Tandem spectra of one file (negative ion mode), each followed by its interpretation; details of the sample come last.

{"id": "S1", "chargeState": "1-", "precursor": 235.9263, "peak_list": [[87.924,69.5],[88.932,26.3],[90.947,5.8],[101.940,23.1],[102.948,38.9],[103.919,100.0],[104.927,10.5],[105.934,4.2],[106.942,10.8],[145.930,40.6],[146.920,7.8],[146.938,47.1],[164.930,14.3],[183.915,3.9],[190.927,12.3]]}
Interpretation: Likely inorganic or metal-containing ion. tR 4.4 min.

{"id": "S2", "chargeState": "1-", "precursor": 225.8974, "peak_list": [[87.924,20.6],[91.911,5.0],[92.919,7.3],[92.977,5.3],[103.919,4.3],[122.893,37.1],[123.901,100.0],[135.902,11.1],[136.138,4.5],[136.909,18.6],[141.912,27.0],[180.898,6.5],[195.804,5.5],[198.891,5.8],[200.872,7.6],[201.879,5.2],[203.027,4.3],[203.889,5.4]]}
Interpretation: Likely inorganic or metal-containing ion. tR 4.5 min.

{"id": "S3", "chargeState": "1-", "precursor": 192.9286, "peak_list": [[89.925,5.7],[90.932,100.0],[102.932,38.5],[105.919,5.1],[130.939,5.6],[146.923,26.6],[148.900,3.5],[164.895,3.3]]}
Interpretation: Likely inorganic or metal-containing ion. tR 4.6 min.

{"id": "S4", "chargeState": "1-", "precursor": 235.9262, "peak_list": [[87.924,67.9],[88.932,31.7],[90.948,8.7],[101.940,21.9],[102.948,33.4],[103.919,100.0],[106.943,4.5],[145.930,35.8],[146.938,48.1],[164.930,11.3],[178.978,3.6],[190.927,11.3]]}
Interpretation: Likely inorganic or metal-containing ion. tR 4.9 min.

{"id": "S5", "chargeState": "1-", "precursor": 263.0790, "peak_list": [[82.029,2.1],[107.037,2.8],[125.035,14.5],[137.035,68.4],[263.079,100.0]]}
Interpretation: Tentative composition C11H11N4O4-. tR 5.1 min.
Assigned peaks: 107.037: C4H3N4-; 125.035: C5H5N2O2-; 263.079: C11H11N4O4- (precursor)

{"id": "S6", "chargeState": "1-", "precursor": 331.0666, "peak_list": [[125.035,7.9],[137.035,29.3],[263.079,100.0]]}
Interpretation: Tentative composition C12H12N4NaO6-. This ion alone may not settle the call. tR 5.2 min.

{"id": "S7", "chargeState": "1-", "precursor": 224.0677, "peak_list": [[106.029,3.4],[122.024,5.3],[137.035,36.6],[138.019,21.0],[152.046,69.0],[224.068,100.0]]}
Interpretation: [M-H]- of C9H11N3O4, probably 2-hydroxy-N'-(4-nitrophenyl)propanehydrazide, CC(O)C(=O)NNc1ccc([N+](=O)[O-])cc1. Class: Benzene and substituted derivatives. tR 5.4 min.
Assigned peaks: 106.029: C6H4NO-; 122.024: C6H4NO2- (piece *c1ccc([N+](=O)[O-])cc1); 138.019: C6H4NO3- (C3H6N2O lost); 152.046: C6H6N3O2- (piece *NNc1ccc([N+](=O)[O-])cc1); 224.068: C9H10N3O4- (precursor)
Structure candidates for C9H11N3O4 [M-H]-, most likely first: 2-hydroxy-N'-(4-nitrophenyl)propanehydrazide, CC(O)C(=O)NNc1ccc([N+](=O)[O-])cc1 0.72; something else 0.28

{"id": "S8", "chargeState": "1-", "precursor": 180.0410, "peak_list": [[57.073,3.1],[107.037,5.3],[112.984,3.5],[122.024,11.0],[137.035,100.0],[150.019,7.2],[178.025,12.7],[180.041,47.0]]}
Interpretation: C7H6N3O3-; most likely C7H7N3O3 as [M-H]-. No structure assigned. Class: Benzene and substituted derivatives. tR 5.4 min.
Assigned peaks: 122.024: C6H4NO2- (CH2N2O lost); 180.041: C7H6N3O3- (precursor)
Structure candidates for C7H7N3O3 [M-H]-, most likely first: N-(4-nitroanilino)formamide, O=CNNc1ccc([N+](=O)[O-])cc1 0.23; 2-hydrazinyl-5-nitrobenzaldehyde, NNc1ccc([N+](=O)[O-])cc1C=O 0.05; something else 0.72

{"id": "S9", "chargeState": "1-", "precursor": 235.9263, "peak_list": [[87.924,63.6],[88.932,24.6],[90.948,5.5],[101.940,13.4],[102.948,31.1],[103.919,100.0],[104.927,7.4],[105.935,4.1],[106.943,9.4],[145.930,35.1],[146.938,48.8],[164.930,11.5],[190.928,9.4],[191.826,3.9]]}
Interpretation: Likely inorganic or metal-containing ion. tR 5.6 min.

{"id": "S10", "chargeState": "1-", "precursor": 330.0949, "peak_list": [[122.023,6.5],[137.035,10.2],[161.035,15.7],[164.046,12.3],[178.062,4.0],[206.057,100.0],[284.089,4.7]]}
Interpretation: Tentative composition C12H16N3O8-. This scan alone may not settle the call. tR 5.8 min.
Assigned peaks: 122.023: C6H4NO2-; 161.035: C8H5N2O2-; 164.046: C7H6N3O2-; 178.062: C8H8N3O2-; 206.057: C9H8N3O3-; 284.089: C11H14N3O6- (CH2O2 lost)

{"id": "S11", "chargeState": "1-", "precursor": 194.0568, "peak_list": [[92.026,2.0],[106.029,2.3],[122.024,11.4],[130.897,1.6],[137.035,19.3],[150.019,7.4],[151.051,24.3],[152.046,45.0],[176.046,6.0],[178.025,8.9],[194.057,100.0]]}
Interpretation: [M-H]- of C8H9N3O3; a weak lead is N'-(4-nitrophenyl)acetohydrazide, CC(=O)NNc1ccc([N+](=O)[O-])cc1 or something close to it. tR 5.8 min.
Assigned peaks: 92.026: C4H2N3-; 106.029: C6H4NO- (C2H4N2O2 lost); 122.024: C6H4NO2- (C2H4N2O lost); 150.019: C7H4NO3- (CH4N2 lost); 151.051: C7H7N2O2- (HNCO lost); 152.046: C6H6N3O2- (C2H2O lost); 176.046: C8H6N3O2- (H2O lost); 178.025: C7H4N3O3- (CH4 lost); 194.057: C8H8N3O3- (precursor)
Structure candidates for C8H9N3O3 [M-H]-, most likely first: N'-(4-nitrophenyl)acetohydrazide, CC(=O)NNc1ccc([N+](=O)[O-])cc1 0.33; something else 0.67

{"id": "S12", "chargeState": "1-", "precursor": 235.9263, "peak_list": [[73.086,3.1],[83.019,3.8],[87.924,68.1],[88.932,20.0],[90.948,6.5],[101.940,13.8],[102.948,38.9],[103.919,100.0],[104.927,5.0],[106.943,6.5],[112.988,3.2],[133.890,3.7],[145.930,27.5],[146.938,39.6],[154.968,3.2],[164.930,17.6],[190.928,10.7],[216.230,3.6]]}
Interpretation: Likely inorganic or metal-containing ion. tR 6.1 min.

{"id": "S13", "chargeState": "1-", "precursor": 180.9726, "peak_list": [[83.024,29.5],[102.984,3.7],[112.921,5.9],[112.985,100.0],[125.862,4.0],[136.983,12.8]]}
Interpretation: Likely inorganic or metal-containing ion. tR 6.2 min.

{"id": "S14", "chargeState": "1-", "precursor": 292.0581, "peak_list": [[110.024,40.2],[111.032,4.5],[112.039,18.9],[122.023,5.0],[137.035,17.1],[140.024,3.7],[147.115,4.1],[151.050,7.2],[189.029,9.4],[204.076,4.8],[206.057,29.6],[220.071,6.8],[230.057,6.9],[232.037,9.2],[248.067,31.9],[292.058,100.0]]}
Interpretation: Losses from the precursor: CO2 to 248.067, C2H4O2 to 232.037, C3H2O3 to 206.057. tR 6.4 min.

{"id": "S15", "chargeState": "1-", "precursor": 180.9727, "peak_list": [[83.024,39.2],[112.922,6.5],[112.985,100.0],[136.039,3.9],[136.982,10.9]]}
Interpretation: Likely inorganic or metal-containing ion. tR 6.6 min.

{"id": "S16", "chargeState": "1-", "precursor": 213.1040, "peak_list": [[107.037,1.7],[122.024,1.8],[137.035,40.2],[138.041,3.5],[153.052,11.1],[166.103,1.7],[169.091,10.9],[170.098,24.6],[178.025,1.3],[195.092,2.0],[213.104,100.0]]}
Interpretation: Losses from the precursor: HNCO to 170.098. tR 6.8 min.

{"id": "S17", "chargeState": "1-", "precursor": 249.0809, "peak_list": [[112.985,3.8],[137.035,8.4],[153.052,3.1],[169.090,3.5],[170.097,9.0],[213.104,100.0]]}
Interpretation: Losses from the precursor: HCl to 213.104. Ranked ion formulas (unconfirmed): C11H19ClO2P- (40% of fragment height). tR 6.8 min.

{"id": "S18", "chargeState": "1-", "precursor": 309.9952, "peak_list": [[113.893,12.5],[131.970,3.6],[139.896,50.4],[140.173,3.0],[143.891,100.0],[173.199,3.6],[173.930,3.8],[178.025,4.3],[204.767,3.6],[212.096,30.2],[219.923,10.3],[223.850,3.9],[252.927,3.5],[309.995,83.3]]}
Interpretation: Likely inorganic or metal-containing ion. tR 6.9 min.

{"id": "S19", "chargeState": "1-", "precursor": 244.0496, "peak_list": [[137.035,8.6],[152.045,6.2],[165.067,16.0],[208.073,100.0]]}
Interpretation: Tentative composition C9H11ClN3O3-. tR 6.9 min.
Assigned peaks: 152.045: C6H6N3O2- (C3H5ClO lost); 165.067: C8H9N2O2- (CH2ClNO lost); 208.073: C9H10N3O3- (HCl lost)
Structure candidates for C9H11N3O3 [M+Cl]-, most likely first: N'-(4-nitrophenyl)propanehydrazide, CCC(=O)NNc1ccc([N+](=O)[O-])cc1 0.39; 2-(ethylamino)-5-nitrobenzamide, CCNc1ccc([N+](=O)[O-])cc1C(N)=O 0.04; something else 0.57

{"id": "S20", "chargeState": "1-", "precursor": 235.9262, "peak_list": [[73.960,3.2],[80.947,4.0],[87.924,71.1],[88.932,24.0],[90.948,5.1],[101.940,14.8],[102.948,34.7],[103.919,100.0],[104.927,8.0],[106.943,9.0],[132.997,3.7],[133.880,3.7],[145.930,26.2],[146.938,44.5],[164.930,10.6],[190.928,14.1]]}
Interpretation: Likely inorganic or metal-containing ion. tR 7.1 min.

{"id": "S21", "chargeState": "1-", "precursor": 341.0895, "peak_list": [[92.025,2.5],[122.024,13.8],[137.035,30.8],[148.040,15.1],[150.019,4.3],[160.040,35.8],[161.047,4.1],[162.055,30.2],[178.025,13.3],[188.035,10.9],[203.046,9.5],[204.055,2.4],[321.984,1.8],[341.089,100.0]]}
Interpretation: Tentative composition C16H13N4O5-. tR 7.2 min.
Assigned peaks: 92.025: C4H2N3-; 122.024: C6H4NO2-; 148.040: C8H6NO2-; 150.019: C7H4NO3-; 160.040: C9H6NO2-; 161.047: C7H5N4O-; 162.055: C9H8NO2-; 178.025: C7H4N3O3-; 188.035: C10H6NO3-; 203.046: C10H7N2O3-; 341.089: C16H13N4O5- (precursor)

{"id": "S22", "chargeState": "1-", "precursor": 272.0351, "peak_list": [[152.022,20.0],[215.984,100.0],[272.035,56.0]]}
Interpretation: Likely inorganic or metal-containing ion. tR 7.4 min.

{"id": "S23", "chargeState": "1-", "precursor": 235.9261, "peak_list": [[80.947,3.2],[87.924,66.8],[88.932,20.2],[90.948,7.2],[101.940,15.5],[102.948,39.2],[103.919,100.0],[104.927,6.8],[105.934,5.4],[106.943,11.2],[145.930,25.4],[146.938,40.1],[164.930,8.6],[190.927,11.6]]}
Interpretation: Likely inorganic or metal-containing ion. tR 7.5 min.

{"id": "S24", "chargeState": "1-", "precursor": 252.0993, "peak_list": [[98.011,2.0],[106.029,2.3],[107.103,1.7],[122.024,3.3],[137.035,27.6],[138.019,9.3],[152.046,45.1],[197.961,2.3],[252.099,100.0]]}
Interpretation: Tentative composition C11H14N3O4-. tR 7.8 min.
Assigned peaks: 106.029: C6H4NO-; 122.024: C6H4NO2-; 138.019: C6H4NO3-; 152.046: C6H6N3O2-; 252.099: C11H14N3O4- (precursor)
Structure candidates for C11H15N3O4 [M-H]-, most likely first: tert-butyl N-(4-nitroanilino)carbamate, CC(C)(C)OC(=O)NNc1ccc([N+](=O)[O-])cc1 0.18; something else 0.82

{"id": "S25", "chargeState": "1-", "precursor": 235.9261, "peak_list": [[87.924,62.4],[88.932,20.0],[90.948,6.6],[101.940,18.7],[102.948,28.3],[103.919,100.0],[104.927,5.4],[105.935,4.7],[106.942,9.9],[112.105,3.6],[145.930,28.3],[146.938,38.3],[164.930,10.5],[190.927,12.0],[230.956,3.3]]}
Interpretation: Likely inorganic or metal-containing ion. tR 8.0 min.

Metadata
Sample origin: Homo sapiens
Mass spectrometer: Thermo Q Exactive HF hybrid Orbitrap
Method: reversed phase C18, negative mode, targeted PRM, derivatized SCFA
Clinical group: no peanut allergy
Material: stool
Time: mid-childhood
Sample: chromatography: Reversed phase; Acquity BEH C18 (150 x 2mm, 1.7um); treatment: control_mid-childhood
Title: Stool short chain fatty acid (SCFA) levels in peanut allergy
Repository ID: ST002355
